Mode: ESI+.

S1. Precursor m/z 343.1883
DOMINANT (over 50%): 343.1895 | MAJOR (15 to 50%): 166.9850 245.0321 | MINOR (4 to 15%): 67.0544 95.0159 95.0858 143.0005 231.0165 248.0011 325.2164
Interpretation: Ion formula C19H28NaO4+; adduct and structure open. Another ion of the same compound would help confirm this. RT 358 s.

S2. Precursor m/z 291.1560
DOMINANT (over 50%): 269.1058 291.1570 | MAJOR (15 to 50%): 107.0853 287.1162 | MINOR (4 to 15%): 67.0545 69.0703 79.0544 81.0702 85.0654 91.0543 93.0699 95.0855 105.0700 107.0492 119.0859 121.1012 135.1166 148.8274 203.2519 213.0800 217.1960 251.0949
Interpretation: Ion formula C15H24NaO4+; adduct and structure open. Another ion of the same compound would help confirm this. RT 359 s.

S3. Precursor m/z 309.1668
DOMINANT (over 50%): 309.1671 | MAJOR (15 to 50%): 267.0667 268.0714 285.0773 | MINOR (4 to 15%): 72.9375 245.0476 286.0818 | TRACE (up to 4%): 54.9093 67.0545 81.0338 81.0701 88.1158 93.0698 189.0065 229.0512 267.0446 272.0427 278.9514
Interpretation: Low-mass fragments fit 93.0698 C7H9+, 81.0701 C6H9+, 81.0338 C5H5O+, 67.0545 C5H7+. RT 359 s.

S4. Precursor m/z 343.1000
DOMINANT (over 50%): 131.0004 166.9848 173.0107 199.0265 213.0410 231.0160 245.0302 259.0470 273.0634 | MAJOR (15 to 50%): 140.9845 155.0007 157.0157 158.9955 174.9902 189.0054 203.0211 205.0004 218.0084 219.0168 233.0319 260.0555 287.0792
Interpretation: Reads as metal adduct ion. (p = 0.53). RT 360 s.

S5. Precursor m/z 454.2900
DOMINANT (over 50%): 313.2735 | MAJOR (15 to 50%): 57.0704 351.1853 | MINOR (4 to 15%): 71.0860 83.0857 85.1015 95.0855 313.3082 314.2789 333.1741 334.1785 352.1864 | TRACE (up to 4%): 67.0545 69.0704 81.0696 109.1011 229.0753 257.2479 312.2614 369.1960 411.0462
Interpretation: Low-mass fragments fit 95.0855 C7H11+, 85.1015 C6H13+, 71.0860 C5H11+, 57.0704 C4H9+. RT 365 s.

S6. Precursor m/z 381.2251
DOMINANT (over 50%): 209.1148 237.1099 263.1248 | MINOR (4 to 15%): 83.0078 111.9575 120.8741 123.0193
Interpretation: Ranked ion formulas (unconfirmed): C19H34NaO6+ (score 0.12, explains 72%). Low-mass fragments fit 123.0193 C5H3N2O2+. RT 383 s.

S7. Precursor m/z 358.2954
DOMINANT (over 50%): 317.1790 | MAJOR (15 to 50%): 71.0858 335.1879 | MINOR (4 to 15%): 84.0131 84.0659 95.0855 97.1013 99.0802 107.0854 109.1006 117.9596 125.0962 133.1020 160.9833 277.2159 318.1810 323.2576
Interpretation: Low-mass fragments fit 125.0962 C8H13O+, 109.1006 C8H13+, 107.0854 C8H11+, 99.0802 C6H11O+, 97.1013 C7H13+, 95.0855 C7H11+, 71.0858 C5H11+. RT 452 s.

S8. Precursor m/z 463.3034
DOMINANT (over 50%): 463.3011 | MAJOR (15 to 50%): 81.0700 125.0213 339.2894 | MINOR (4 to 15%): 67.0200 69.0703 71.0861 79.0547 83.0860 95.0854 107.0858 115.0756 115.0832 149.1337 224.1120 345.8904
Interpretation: Ranked ion formulas (unconfirmed): C25H44NaO6+ (score 0.16, explains 76%). Low-mass fragments fit 115.0756 C6H11O2+, 107.0858 C8H11+, 95.0854 C7H11+, 83.0860 C6H11+, 81.0700 C6H9+, 79.0547 C6H7+, 71.0861 C5H11+, 69.0703 C5H9+. RT 497 s.

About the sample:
Source: Mus musculus
Acquired on: Q Exactive
Preparation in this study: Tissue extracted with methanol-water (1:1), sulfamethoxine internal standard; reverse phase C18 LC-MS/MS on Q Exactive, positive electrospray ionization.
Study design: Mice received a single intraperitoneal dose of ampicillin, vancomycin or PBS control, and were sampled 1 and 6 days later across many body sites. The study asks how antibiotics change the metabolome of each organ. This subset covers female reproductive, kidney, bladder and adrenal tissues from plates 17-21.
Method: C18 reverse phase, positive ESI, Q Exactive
Sex: female
Extract: methanol-water (1:1)
Material: uterus
Project: ABX 3D Mouse Plates 17-21
Keywords: Antibiotics, mouse models
